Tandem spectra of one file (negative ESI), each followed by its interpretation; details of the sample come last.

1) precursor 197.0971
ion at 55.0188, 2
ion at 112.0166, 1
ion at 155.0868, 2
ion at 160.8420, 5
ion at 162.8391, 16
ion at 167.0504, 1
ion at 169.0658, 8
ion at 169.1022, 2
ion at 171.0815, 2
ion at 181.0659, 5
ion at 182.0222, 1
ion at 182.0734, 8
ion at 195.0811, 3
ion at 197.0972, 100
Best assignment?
Ion C14H13O-, likely [M-H]- of C14H14O; structure open. Estimated probability 0.91. Energy setting: 27.5.
Peak formulas, by exact mass: 55.0188 C3H3O- (loss of C11H10); 155.0868 C12H11- (loss of C2H2O); 167.0504 C12H7O- (loss of C2H6); 169.0658 C12H9O- (loss of C2H4); 169.1022 C13H13- (loss of CO); 171.0815 C12H11O- (loss of C2H2); 181.0659 C13H9O- (loss of CH4); 182.0734 C13H10O-•; 197.0972 precursor

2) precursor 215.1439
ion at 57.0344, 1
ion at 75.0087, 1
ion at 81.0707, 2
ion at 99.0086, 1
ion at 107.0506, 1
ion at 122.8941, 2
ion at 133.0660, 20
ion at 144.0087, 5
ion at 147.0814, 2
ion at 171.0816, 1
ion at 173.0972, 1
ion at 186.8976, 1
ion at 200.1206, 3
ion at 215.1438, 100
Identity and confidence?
Ion formula probably C15H19O-. Estimated probability 0.84. Energy setting: 27.5.
Peak formulas, by exact mass: 57.0344 C3H5O- (loss of C12H14); 81.0707 C6H9- (loss of C9H10O); 107.0506 C7H7O- (loss of C8H12); 133.0660 C9H9O- (loss of C6H10); 147.0814 C10H11O- (loss of C5H8); 171.0816 C12H11O- (loss of C3H8); 173.0972 C12H13O- (loss of C3H6); 200.1206 C14H16O-•; 215.1438 precursor

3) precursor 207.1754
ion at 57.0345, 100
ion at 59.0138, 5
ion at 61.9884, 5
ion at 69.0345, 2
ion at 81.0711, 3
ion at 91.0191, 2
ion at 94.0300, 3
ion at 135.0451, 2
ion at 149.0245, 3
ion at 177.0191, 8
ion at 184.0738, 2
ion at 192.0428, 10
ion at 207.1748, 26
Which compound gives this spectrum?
Ion C14H23O-, likely [M-H]- of C14H24O; structure open. Estimated probability 0.83. Energy setting: 27.5.
Peak formulas, by exact mass: 57.0345 C3H5O- (loss of C11H18); 207.1748 precursor

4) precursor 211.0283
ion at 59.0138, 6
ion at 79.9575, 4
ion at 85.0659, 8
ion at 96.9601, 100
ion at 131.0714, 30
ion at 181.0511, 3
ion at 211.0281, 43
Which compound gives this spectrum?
Reads as inorganic or metal-containing ion. Estimated probability 0.80. Energy setting: 27.5.

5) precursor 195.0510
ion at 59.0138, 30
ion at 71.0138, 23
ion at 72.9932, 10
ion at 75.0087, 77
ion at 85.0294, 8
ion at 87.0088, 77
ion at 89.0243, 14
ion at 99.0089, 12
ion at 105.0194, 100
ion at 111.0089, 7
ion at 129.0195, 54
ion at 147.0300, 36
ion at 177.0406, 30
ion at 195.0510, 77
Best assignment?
[M-H]- of C6H12O7; probably Gluconic acid, O=C(O)C(O)C(O)C(O)C(O)CO or a near isomer. Class: Organooxygen compounds. Estimated probability 0.86. Energy setting: 27.5.
Possible structures for C6H12O7 [M-H]- (probability): Gluconic acid, O=C(O)C(O)C(O)C(O)C(O)CO 0.86; none of these 0.14
Peak formulas, by exact mass: 59.0138 C2H3O2- (loss of C4H8O5); 71.0138 C3H3O2- (loss of C3H8O5); 72.9932 C2HO3- (loss of C4H10O4); 75.0087 C2H3O3- (loss of C4H8O4); 85.0294 C4H5O2- (loss of C2H6O5); 87.0088 C3H3O3- (loss of C3H8O4); 89.0243 C3H5O3- (loss of C3H6O4); 99.0089 C4H3O3- (loss of C2H8O4); 105.0194 C3H5O4- (loss of C3H6O3); 111.0089 C5H3O3- (loss of CH8O4); 129.0195 C5H5O4- (loss of CH6O3); 147.0300 C5H7O5- (loss of CH4O2); 177.0406 C6H9O6- (loss of H2O); 195.0510 precursor

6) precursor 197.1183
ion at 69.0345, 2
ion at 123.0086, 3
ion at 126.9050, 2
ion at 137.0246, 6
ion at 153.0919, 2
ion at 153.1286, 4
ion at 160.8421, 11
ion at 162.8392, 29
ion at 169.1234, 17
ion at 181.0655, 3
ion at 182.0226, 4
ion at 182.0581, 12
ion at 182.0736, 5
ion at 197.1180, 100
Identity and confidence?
Mass differences fit CO to 169.1234, CO2 to 153.1286. By mass alone: 153.1286 C10H17O-, 69.0345 C4H5O-. Energy setting: 27.5.

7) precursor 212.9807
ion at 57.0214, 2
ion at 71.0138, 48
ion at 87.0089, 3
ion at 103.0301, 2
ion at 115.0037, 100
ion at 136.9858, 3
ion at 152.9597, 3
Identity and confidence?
Ion C4H6O8P-, likely [M-H]- of C4H7O8P; structure open. Estimated probability 0.87. Energy setting: 27.5.
Peak formulas, by exact mass: 71.0138 C3H3O2- (loss of CH3O6P); 115.0037 C4H3O4- (loss of H3PO4)

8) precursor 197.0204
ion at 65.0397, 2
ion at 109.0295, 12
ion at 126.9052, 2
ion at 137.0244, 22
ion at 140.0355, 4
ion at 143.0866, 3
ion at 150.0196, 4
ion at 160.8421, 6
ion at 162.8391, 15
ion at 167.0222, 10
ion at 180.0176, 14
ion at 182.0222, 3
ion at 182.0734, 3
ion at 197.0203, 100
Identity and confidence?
Ion formula C7H5N2O5-; adduct and structure open. Energy setting: 27.5.

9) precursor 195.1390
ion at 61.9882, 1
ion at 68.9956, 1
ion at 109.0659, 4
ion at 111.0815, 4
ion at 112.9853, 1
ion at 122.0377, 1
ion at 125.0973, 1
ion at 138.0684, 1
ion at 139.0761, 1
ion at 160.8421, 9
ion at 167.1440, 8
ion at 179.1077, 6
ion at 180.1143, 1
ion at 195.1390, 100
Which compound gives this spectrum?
Ion formula C12H19O2-; adduct and structure open. Estimated probability 0.99. Energy setting: 27.5.
Peak formulas, by exact mass: 109.0659 C7H9O- (loss of C5H10O); 111.0815 C7H11O- (loss of C5H8O); 125.0973 C8H13O- (loss of C4H6O); 139.0761 C8H11O2- (loss of C4H8); 167.1440 C11H19O- (loss of CO); 179.1077 C11H15O2- (loss of CH4); 195.1390 precursor

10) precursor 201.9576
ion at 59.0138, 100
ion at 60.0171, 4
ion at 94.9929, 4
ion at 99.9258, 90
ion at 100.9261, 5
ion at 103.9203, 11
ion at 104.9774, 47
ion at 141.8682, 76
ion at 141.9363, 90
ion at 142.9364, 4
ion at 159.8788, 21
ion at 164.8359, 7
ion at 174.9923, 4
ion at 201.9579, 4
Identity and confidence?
Reads as inorganic or metal-containing ion. Estimated probability 0.80. Energy setting: 27.5.

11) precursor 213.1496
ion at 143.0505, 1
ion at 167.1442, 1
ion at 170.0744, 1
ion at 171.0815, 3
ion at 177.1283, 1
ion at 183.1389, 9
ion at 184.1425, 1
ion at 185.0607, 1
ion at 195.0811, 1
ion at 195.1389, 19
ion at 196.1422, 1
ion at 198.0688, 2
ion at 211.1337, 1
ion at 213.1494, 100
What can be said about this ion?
Mass differences fit H2O to 195.1389, CH2O to 183.1389. Energy setting: 27.5.

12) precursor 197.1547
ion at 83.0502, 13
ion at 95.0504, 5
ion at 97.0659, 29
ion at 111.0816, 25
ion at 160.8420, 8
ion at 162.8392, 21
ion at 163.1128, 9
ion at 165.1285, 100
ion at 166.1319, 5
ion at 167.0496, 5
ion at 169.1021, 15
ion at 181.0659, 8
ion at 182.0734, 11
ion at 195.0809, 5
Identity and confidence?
Tentatively the lipid FA 11:1 methyl ester (C12H22O2, [M-H]-). Estimated probability 0.69. Energy setting: 27.5.
Peak formulas, by exact mass: 83.0502 C5H7O- (loss of C7H14O); 95.0504 C6H7O- (loss of C6H14O); 97.0659 C6H9O- (loss of C6H12O); 111.0816 C7H11O- (loss of C5H10O); 163.1128 C11H15O- (loss of CH6O); 165.1285 C11H17O- (loss of CH4O)

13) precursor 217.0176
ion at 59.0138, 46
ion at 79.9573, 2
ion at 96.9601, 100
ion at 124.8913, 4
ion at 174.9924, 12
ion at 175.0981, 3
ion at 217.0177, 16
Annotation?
Tentative formulas, best first: C8H9O5S- 0.93. The first would be C8H10O5S as [M-H]-. If C8H9O5S-: peaks explained: 96.9601 HO4S-, 59.0138 C2H3O2-. Energy setting: 27.5.

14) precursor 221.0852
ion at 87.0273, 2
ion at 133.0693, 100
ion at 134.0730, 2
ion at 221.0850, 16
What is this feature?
Tentative formulas, best first: C9H17O4S- 0.78. Energy setting: 27.5.

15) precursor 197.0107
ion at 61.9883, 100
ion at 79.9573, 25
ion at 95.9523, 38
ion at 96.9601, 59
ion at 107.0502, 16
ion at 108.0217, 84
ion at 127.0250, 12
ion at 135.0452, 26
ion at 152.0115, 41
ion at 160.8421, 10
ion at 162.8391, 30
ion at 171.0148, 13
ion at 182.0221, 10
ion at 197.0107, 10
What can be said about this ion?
Not annotated. Energy setting: 27.5.

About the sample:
Species named by the depositors: Helianthus annuus
Instrument: Q Exactive
Study: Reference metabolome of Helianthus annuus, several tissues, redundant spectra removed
